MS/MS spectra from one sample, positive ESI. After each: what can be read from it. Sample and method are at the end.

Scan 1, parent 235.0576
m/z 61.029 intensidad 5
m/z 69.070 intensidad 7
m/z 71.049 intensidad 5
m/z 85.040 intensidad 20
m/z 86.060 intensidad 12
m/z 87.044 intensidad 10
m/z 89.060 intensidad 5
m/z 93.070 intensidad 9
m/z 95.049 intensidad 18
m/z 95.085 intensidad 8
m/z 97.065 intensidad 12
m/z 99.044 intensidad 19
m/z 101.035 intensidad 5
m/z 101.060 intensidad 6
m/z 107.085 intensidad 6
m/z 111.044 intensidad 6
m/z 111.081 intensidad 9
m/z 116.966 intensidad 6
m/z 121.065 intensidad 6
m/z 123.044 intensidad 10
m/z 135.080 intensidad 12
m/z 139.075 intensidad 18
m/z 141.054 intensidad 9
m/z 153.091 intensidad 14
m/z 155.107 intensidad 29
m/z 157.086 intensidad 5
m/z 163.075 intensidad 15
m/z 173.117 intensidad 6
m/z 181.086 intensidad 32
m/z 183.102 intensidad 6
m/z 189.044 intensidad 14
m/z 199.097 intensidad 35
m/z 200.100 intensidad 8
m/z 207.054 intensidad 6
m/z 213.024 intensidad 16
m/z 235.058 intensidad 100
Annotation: The ion is C10H12NaO5+. This ion alone may not settle the call. Retention time: 46 s.

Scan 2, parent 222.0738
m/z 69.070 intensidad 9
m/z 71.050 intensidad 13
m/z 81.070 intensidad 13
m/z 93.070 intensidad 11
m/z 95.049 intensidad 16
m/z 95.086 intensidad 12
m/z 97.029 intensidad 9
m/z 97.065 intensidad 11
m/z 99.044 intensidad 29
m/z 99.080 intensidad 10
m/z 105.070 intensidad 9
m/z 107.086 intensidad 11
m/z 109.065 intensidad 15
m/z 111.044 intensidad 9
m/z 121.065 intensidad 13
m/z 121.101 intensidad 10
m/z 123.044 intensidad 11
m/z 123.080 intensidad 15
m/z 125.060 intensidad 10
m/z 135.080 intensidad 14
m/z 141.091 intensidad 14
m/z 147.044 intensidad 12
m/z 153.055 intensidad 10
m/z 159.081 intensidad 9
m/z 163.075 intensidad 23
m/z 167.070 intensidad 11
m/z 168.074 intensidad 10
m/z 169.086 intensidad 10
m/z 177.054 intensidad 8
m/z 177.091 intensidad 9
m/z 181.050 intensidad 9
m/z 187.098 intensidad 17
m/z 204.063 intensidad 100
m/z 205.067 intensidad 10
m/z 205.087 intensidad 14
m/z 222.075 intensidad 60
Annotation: C9H13NNaO4+; most likely C9H13NO4 as [M+Na]+. No structure assigned. A better scan would help confirm this. Retention time: 49 s.
Peak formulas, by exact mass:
222.075 C9H13NNaO4+ (precursor)
204.063 C9H11NNaO3+ loss of H2O
181.050 C9H9O4+ loss of H4NNa
169.086 C9H13O3+ loss of NNaO
167.070 C9H11O3+ loss of H2NNaO
153.055 C8H9O3+ loss of CH4NNaO
147.044 C9H7O2+ loss of H6NNaO2
141.091 C8H13O2+ loss of CNNaO2
125.060 C7H9O2+ loss of C2H4NNaO2
123.044 C7H7O2+ loss of C2H6NNaO2
121.065 C8H9O+ loss of CH4NNaO3
111.044 C6H7O2+ loss of C3H6NNaO2
109.065 C7H9O+ loss of C2H4NNaO3
107.086 C8H11+ loss of CH2NNaO4
105.070 C8H9+ loss of CH4NNaO4
99.080 C6H11O+ loss of C3H2NNaO3
99.044 C5H7O2+ loss of C4H6NNaO2
97.065 C6H9O+ loss of C3H4NNaO3
97.029 C5H5O2+ loss of C4H8NNaO2
95.086 C7H11+ loss of C2H2NNaO4
95.049 C6H7O+ loss of C3H6NNaO3
93.070 C7H9+ loss of C2H4NNaO4
81.070 C6H9+ loss of C3H4NNaO4
71.050 C4H7O+ loss of C5H6NNaO3
69.070 C5H9+ loss of C4H4NNaO4

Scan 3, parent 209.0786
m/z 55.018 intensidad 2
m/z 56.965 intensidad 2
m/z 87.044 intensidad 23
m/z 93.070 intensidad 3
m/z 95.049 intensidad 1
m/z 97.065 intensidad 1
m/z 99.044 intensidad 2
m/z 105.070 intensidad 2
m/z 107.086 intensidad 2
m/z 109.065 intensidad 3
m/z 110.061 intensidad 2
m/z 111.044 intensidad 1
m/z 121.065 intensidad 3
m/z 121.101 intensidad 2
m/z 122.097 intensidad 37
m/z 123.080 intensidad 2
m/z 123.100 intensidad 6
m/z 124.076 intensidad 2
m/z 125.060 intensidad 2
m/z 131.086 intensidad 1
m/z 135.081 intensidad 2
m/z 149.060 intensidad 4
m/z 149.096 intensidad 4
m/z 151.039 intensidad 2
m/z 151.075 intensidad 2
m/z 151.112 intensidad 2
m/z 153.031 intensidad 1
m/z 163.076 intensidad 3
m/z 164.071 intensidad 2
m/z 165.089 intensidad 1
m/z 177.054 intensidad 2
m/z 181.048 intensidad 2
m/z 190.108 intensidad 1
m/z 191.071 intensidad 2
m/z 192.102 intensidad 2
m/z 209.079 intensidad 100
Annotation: The ion is C9H14NaO4+. This ion alone may not settle the call. Retention time: 49 s.

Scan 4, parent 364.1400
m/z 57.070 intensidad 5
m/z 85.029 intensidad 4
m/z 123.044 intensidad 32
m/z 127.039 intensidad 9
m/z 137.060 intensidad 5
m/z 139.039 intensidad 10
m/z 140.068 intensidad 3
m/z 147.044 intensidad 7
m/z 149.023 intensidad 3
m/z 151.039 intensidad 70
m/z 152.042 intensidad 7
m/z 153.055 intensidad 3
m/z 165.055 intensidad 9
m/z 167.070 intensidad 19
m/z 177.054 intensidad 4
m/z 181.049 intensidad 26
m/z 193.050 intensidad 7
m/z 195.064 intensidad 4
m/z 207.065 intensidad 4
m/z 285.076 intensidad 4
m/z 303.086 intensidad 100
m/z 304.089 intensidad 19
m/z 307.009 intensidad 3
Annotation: Ion formula probably C18H22NO7+. Retention time: 50 s.
Peak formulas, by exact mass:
303.086 C16H15O6+ loss of C2H7NO
285.076 C16H13O5+ loss of C2H9NO2
193.050 C10H9O4+ loss of C8H13NO3
181.049 C9H9O4+ loss of C9H13NO3
177.054 C10H9O3+ loss of C8H13NO4
167.070 C9H11O3+ loss of C9H11NO4
165.055 C9H9O3+ loss of C9H13NO4
151.039 C8H7O3+
147.044 C9H7O2+
139.039 C7H7O3+
137.060 C8H9O2+
127.039 C6H7O3+
123.044 C7H7O2+
85.029 C4H5O2+
57.070 C4H9+

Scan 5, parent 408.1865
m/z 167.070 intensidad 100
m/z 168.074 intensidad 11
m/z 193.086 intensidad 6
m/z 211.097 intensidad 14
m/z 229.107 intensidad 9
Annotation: Tentatively COc1cc(CC(O)CO)cc(OC)c1OC1OC(CO)C(O)C(O)C1O or a related isomer (C17H26O10, [M+NH4]+). Retention time: 50 s.
Candidates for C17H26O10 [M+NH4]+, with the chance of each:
COc1cc(CC(O)CO)cc(OC)c1OC1OC(CO)C(O)C(O)C1O: 0.53
Todatriol glucoside, COc1cc(CC(O)COC2OC(CO)C(O)C(O)C2O)cc(O)c1OC: 0.10
COc1cc(CC(O)COC2OC(CO)C(O)C(O)C2O)cc(OC)c1O: 0.06
something else: 0.31
Peak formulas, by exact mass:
229.107 C11H17O5+ loss of C6H13NO5
211.097 C11H15O4+ loss of C6H15NO6
193.086 C11H13O3+
167.070 C9H11O3+

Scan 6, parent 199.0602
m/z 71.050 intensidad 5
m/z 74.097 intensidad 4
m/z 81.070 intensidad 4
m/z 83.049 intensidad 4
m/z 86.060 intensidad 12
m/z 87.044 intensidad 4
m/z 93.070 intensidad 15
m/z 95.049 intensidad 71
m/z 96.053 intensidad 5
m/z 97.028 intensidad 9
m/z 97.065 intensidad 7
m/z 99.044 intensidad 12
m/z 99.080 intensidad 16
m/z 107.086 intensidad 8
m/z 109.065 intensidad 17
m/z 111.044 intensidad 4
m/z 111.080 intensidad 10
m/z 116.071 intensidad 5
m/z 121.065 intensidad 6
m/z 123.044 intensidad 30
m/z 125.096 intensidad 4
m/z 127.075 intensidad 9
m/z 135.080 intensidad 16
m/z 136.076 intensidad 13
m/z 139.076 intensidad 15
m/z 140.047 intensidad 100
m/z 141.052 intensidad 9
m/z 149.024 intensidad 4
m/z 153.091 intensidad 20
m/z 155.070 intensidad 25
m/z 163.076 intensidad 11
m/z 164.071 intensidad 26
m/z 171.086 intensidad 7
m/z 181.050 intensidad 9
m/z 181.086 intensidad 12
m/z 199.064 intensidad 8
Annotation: The ion is C9H11O5+. A better scan would help confirm this. Retention time: 52 s.
Peak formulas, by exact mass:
181.050 C9H9O4+ loss of H2O
155.070 C8H11O3+ loss of CO2
140.047 C7H8O3+•
127.075 C7H11O2+ loss of C2O3
123.044 C7H7O2+ loss of C2H4O3
121.065 C8H9O+ loss of CH2O4
111.080 C7H11O+ loss of C2O4
111.044 C6H7O2+ loss of C3H4O3
109.065 C7H9O+ loss of C2H2O4
99.080 C6H11O+ loss of C3O4
99.044 C5H7O2+ loss of C4H4O3
97.065 C6H9O+ loss of C3H2O4
97.028 C5H5O2+ loss of C4H6O3
95.049 C6H7O+ loss of C3H4O4
93.070 C7H9+ loss of C2H2O5
81.070 C6H9+ loss of C3H2O5
71.050 C4H7O+ loss of C5H4O4

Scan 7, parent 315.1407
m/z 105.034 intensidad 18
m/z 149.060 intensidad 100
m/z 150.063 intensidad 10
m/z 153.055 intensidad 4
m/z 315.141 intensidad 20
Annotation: Candidate ion formulas, none certain: C19H23O2S+ (75% of fragment height); C13H24NaO7+ (83% of fragment height). Retention time: 52 s.

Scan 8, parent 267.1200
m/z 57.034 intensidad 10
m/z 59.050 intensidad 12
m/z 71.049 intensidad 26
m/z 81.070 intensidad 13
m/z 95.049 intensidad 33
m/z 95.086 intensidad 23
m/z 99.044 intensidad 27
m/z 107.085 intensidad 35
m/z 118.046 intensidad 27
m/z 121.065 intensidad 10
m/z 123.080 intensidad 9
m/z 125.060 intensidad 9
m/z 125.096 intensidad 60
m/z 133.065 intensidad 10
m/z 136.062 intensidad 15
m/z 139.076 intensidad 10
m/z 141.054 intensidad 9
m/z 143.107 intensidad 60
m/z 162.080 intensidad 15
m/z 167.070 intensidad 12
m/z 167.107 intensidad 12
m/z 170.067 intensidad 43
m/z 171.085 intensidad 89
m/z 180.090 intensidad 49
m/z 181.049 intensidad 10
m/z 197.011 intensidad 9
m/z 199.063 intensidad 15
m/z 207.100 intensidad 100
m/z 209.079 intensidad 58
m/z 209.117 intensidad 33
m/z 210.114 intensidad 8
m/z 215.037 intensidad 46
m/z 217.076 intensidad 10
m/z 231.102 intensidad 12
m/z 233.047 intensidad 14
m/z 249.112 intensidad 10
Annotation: Precursor loses C2H4O2 to 207.100. By mass alone: 143.107 C8H15O2+, 139.076 C8H11O2+, 125.060 C7H9O2+, 107.085 C8H11+, 95.086 C7H11+, 81.070 C6H9+, 71.049 C4H7O+, 59.050 C3H7O+, 57.034 C3H5O+. Retention time: 53 s.

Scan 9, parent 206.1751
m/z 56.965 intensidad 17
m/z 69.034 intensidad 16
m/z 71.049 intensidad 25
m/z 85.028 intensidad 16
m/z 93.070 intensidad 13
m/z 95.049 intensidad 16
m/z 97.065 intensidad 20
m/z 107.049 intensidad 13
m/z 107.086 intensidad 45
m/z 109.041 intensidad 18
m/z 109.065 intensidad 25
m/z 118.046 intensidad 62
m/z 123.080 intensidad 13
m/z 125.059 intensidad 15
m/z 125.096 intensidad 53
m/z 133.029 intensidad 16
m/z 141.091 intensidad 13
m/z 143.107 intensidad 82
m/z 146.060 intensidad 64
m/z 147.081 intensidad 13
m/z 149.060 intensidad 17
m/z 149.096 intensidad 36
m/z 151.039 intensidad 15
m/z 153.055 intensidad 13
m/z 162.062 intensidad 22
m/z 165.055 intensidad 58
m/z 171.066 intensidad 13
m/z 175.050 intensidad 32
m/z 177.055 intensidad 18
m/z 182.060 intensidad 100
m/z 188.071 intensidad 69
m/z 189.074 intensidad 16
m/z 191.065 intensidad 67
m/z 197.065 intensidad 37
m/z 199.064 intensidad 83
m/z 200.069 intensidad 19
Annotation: C10H24NO3+; most likely C10H20O3 as [M+NH4]+. No structure assigned. Some main peaks are unassigned, so the spectrum may be mixed. Retention time: 53 s.

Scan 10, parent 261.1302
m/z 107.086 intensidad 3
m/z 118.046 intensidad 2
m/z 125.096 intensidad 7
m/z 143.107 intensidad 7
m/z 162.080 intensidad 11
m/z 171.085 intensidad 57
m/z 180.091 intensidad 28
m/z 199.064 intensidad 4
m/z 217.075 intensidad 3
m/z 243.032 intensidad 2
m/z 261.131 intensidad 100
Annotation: The ion is C10H22NaO6+. This ion alone may not settle the call. Retention time: 53 s.

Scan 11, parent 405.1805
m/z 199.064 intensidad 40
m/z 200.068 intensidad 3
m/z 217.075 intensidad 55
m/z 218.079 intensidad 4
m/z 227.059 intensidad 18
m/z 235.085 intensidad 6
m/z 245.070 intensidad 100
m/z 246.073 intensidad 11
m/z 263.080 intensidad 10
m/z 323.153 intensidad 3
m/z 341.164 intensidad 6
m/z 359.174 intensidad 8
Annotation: Candidate ion formulas, none certain: C16H29N4O6S+ (92% of fragment height). Retention time: 53 s.

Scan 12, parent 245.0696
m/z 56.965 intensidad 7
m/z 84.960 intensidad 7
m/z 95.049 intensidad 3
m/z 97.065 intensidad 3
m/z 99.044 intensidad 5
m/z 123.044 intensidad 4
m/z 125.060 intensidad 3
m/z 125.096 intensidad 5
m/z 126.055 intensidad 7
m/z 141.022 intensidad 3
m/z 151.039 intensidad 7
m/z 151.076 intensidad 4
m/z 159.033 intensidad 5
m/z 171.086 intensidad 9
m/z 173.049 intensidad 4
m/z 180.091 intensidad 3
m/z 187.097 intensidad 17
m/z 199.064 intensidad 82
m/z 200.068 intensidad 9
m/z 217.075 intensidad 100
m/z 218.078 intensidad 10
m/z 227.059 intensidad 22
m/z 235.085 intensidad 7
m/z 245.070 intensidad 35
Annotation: Reads as metal adduct ion. Retention time: 54 s.

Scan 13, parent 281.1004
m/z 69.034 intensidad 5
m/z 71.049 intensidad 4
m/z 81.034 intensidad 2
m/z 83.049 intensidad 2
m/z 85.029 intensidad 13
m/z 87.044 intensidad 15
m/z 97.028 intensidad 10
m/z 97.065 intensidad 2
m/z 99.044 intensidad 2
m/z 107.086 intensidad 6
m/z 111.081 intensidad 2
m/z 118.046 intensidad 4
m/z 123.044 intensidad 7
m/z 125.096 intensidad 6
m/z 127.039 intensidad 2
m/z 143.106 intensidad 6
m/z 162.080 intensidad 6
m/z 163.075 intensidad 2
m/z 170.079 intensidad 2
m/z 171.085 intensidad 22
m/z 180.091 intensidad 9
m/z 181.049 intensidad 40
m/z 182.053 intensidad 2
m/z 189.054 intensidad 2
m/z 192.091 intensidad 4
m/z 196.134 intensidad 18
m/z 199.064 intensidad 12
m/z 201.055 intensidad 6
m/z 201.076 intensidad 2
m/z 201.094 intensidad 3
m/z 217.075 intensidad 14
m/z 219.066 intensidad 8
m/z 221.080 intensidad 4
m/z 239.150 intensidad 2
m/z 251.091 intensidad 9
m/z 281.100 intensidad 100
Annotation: Ion formula probably C12H18NaO6+. A better scan would help confirm this. Retention time: 54 s.
Peak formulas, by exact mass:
281.100 C12H18NaO6+ (precursor)
221.080 C12H13O4+ loss of H5NaO2
201.076 C9H13O5+ loss of C3H5NaO
189.054 C11H9O3+ loss of CH9NaO3
181.049 C9H9O4+ loss of C3H9NaO2
163.075 C10H11O2+ loss of C2H7NaO4
143.106 C8H15O2+ loss of C4H3NaO4
127.039 C6H7O3+ loss of C6H11NaO3
123.044 C7H7O2+ loss of C5H11NaO4
111.081 C7H11O+ loss of C5H7NaO5
107.086 C8H11+ loss of C4H7NaO6
99.044 C5H7O2+ loss of C7H11NaO4
97.065 C6H9O+ loss of C6H9NaO5
97.028 C5H5O2+ loss of C7H13NaO4
87.044 C4H7O2+ loss of C8H11NaO4
85.029 C4H5O2+ loss of C8H13NaO4
83.049 C5H7O+ loss of C7H11NaO5
81.034 C5H5O+
71.049 C4H7O+
69.034 C4H5O+

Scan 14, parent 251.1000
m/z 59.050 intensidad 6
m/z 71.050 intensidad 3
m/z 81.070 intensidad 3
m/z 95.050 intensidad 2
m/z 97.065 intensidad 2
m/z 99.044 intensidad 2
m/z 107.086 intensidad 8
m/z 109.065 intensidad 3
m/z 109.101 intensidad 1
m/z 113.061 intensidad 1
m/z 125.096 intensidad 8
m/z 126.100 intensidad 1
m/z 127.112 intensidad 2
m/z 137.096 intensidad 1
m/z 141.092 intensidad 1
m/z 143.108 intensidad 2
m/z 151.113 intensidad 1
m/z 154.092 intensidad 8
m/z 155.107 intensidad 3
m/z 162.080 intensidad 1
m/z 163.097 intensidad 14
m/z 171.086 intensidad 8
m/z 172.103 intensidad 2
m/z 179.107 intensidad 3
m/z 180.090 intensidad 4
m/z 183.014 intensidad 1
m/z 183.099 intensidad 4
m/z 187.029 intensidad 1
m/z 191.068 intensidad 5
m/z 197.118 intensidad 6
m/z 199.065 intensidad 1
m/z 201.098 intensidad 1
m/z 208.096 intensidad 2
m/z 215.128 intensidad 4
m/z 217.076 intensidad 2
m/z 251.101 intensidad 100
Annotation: C10H16N2NaO4+; most likely C10H16N2O4 as [M+Na]+. No structure assigned. This ion alone may not settle the call. Retention time: 54 s.
Peak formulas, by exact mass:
251.101 C10H16N2NaO4+ (precursor)
191.068 C9H12NaO3+ loss of CH4N2O
183.099 C8H16NaO3+ loss of C2N2O
163.097 C7H15O4+ loss of C3HN2Na
155.107 C9H15O2+ loss of CHN2NaO2
143.108 C8H15O2+ loss of C2HN2NaO2
141.092 C8H13O2+ loss of C2H3N2NaO2
137.096 C9H13O+ loss of CH3N2NaO3
127.112 C8H15O+ loss of C2HN2NaO3
113.061 C6H9O2+ loss of C4H7N2NaO2
109.101 C8H13+ loss of C2H3N2NaO4
109.065 C7H9O+ loss of C3H7N2NaO3
107.086 C8H11+ loss of C2H5N2NaO4
99.044 C5H7O2+ loss of C5H9N2NaO2
97.065 C6H9O+ loss of C4H7N2NaO3
95.050 C6H7O+ loss of C4H9N2NaO3
81.070 C6H9+ loss of C4H7N2NaO4
71.050 C4H7O+ loss of C6H9N2NaO3
59.050 C3H7O+ loss of C7H9N2NaO3

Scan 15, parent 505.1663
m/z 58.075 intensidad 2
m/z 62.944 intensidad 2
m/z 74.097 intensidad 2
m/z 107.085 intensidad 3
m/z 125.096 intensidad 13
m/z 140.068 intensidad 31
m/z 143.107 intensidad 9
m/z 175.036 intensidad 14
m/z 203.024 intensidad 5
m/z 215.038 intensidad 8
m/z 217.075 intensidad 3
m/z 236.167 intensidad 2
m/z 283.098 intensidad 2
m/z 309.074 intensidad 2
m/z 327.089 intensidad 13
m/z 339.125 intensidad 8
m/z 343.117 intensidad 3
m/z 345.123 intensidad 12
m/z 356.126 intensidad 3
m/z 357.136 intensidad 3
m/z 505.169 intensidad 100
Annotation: C23H30NaO11+; most likely C23H30O11 as [M+Na]+. No structure assigned. A better scan would help confirm this. Retention time: 54 s.
Candidates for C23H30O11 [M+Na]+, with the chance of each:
COc1cc(C(CO)C(O)c2ccc(OC3OC(CO)C(O)C(O)C3O)c(OC)c2)ccc1O: 0.12
something else: 0.88
Peak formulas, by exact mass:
505.169 C23H30NaO11+ (precursor)
327.089 C9H20NaO11+ loss of C14H10
309.074 C16H14NaO5+ loss of C7H16O6
283.098 C17H15O4+
175.036 C8H8NaO3+
143.107 C8H15O2+
107.085 C8H11+

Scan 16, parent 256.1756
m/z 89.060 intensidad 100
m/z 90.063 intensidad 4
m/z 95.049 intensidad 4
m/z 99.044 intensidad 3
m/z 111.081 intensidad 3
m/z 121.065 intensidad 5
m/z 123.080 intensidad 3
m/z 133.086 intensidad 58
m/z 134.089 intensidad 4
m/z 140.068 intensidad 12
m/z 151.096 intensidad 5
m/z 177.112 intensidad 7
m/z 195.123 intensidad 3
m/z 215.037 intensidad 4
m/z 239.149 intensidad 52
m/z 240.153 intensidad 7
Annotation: [M+NH4]+ of C10H22O6, probably pentaethylene glycol, OCCOCCOCCOCCOCCO. Retention time: 54 s.
Candidates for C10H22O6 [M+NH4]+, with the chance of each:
pentaethylene glycol, OCCOCCOCCOCCOCCO: 0.80
something else: 0.20
Peak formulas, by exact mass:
239.149 C10H23O6+ loss of NH3
177.112 C8H17O4+ loss of C2H9NO2
151.096 C6H15O4+ loss of C4H11NO2
133.086 C6H13O3+ loss of C4H13NO3
121.065 C8H9O+ loss of C2H17NO5
95.049 C6H7O+ loss of C4H19NO5
89.060 C4H9O2+ loss of C6H17NO4

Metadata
Source: Homo sapiens
MS platform: Q Exactive
Study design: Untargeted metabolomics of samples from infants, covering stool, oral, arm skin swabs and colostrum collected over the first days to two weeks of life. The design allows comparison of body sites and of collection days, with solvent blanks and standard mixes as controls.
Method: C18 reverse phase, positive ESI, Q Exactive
Extract: ethanol-water (9:1)
Time: day 3
Material: oral cavity swab
